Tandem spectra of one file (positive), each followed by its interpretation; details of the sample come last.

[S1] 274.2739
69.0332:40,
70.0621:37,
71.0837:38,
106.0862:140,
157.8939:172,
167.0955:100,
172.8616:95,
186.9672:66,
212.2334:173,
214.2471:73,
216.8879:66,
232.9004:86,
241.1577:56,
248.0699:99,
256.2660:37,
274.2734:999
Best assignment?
Ion formula probably C16H36NO2+. It comes off at 14.8 min.

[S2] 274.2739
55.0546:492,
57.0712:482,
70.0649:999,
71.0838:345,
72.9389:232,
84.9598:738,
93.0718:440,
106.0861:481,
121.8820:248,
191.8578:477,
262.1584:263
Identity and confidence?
Ion C16H36NO2+, likely [M+H]+ of C16H35NO2; structure open. Some main peaks are unassigned, so the spectrum may be mixed. It comes off at 14.8 min.

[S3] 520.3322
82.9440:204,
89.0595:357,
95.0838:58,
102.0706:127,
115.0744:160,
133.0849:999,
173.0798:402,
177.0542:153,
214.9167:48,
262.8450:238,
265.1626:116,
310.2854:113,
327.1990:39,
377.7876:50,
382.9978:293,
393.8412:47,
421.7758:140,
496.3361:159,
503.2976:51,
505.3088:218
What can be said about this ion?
Likely undecaethylene glycol, OCCOCCOCCOCCOCCOCCOCCOCCOCCOCCOCCO (C22H46O12, [M+NH4]+). Likely class: Organooxygen compounds. This scan alone may not settle the call. Confidence 0.81. It comes off at 14.8 min.
Chance of each structure for C22H46O12 [M+NH4]+: 0.81 undecaethylene glycol, OCCOCCOCCOCCOCCOCCOCCOCCOCCOCCOCCO | 0.06 CCOC(O)COCCOCCOCCOCCOCCOCCOCCOCCOCCO | 0.13 other
Peak formulas, by exact mass: 89.0595 = C4H9O2+ | 115.0744 = C6H11O2+ | 133.0849 = C6H13O3+ | 173.0798 = C8H13O4+ | 177.0542 = C10H9O3+

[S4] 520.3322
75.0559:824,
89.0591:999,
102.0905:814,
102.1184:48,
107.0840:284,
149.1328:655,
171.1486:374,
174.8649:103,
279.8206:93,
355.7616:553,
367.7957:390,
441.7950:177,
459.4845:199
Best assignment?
Ion formula probably C22H50NO12+. Some main peaks are unassigned, so the spectrum may be mixed. It comes off at 14.8 min.

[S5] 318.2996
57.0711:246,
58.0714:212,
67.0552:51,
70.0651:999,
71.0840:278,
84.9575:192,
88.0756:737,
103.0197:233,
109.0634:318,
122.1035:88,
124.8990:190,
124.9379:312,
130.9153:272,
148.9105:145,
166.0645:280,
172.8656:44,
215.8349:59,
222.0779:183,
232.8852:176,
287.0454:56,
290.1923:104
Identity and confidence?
Ion formula probably C18H40NO3+. It comes off at 14.8 min.

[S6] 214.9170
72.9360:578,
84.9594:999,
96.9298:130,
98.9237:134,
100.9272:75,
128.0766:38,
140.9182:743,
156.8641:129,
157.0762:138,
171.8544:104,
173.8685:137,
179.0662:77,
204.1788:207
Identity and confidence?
Likely inorganic or metal-containing ion. Confidence 0.65. It comes off at 14.9 min.

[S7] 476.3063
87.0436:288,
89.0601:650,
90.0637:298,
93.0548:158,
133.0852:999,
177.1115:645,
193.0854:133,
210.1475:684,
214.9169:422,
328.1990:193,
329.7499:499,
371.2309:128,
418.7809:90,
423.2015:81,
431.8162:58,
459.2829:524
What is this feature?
Likely decaethylene glycol, OCCOCCOCCOCCOCCOCCOCCOCCOCCOCCO (C20H42O11, [M+NH4]+). Confidence 0.87. It comes off at 14.9 min.
Chance of each structure for C20H42O11 [M+NH4]+: 0.87 decaethylene glycol, OCCOCCOCCOCCOCCOCCOCCOCCOCCOCCO | 0.13 other
Peak formulas, by exact mass: 87.0436 = C4H7O2+ | 89.0601 = C4H9O2+ | 93.0548 = C3H9O3+ | 133.0852 = C6H13O3+ | 177.1115 = C8H17O4+ | 193.0854 = C11H13O3+ | 371.2309 = C19H33NO6+•

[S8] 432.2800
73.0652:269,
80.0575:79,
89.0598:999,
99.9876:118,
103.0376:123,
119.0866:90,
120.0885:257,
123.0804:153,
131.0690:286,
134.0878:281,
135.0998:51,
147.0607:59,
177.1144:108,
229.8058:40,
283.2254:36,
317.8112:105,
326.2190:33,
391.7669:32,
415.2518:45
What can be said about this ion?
[M+NH4]+ of C18H38O10; best candidate, uncertain: Nonaethylene glycol, OCCOCCOCCOCCOCCOCCOCCOCCOCCO. Likely class: Organooxygen compounds. This scan alone may not settle the call. Confidence 0.66. It comes off at 14.9 min.
Chance of each structure for C18H38O10 [M+NH4]+: 0.66 Nonaethylene glycol, OCCOCCOCCOCCOCCOCCOCCOCCOCCO | 0.34 other
Peak formulas, by exact mass: 73.0652 = C4H9O+ | 89.0598 = C4H9O2+ | 123.0804 = C8H11O+ | 177.1144 = C11H15NO+• | 415.2518 = C18H39O10+ (loss of NH3)

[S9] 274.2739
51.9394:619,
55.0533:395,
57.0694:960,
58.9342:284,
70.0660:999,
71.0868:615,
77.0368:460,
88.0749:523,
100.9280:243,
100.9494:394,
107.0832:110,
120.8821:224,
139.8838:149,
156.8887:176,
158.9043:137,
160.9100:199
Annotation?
Ion C16H36NO2+, likely [M+H]+ of C16H35NO2; structure open. It comes off at 14.9 min.

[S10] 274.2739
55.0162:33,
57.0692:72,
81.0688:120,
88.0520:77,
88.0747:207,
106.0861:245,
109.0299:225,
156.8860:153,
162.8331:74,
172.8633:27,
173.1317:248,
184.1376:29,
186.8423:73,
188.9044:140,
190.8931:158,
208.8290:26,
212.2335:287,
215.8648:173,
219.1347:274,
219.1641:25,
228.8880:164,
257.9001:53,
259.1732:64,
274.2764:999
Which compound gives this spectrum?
Small ions: 106.0861 C4H12NO2+, 88.0747 C4H10NO+, 57.0692 C4H9+. Formula: undetermined. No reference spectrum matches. It comes off at 14.9 min.

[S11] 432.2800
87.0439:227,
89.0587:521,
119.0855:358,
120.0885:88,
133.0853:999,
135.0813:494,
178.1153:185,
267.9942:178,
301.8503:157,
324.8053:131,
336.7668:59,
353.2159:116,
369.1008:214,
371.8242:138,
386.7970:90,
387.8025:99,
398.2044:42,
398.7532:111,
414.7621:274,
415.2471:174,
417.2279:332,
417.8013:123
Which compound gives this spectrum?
Likely Nonaethylene glycol, OCCOCCOCCOCCOCCOCCOCCOCCOCCO (C18H38O10, [M+NH4]+). Likely class: Organooxygen compounds. This scan alone may not settle the call. Confidence 0.80. It comes off at 14.9 min.
Chance of each structure for C18H38O10 [M+NH4]+: 0.80 Nonaethylene glycol, OCCOCCOCCOCCOCCOCCOCCOCCOCCO | 0.20 other
Peak formulas, by exact mass: 87.0439 = C4H7O2+ | 89.0587 = C4H9O2+ | 119.0855 = C9H11+ | 133.0853 = C6H13O3+ | 135.0813 = C9H11O+ | 353.2159 = C16H33O8+ (loss of C2H9NO2)

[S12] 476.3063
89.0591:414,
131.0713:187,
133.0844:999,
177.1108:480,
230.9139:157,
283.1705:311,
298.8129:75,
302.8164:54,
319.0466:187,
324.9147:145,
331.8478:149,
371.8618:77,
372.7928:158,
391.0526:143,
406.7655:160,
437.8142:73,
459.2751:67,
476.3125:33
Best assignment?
Ion formula probably C20H46NO11+. It comes off at 14.9 min.

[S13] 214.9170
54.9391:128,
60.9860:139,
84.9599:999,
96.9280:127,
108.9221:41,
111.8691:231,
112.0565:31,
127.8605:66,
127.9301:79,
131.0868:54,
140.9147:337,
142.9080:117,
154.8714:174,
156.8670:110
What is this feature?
Likely inorganic or metal-containing ion. Confidence 0.80. It comes off at 14.9 min.

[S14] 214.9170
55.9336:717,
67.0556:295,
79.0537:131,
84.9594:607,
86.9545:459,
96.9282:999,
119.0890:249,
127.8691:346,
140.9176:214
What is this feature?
Likely inorganic or metal-containing ion. Confidence 0.65. It comes off at 14.9 min.

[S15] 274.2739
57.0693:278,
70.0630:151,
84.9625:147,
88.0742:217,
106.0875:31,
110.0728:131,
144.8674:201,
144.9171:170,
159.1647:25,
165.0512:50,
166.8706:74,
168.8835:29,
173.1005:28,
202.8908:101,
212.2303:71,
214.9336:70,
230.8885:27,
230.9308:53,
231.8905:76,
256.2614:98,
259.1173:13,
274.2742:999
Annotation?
Ion formula C16H36NO2+; adduct and structure open. It comes off at 14.9 min.

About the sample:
Organism or sample type: Tunicata
Acquired on: 6545 Q-TOF LC/MS
Preparation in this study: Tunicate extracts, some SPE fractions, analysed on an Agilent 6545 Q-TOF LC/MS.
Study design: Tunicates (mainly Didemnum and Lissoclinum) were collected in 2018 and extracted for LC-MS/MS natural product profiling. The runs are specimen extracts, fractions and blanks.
Material: tunicate
Method: Agilent 6545 Q-TOF LC/MS
Dataset: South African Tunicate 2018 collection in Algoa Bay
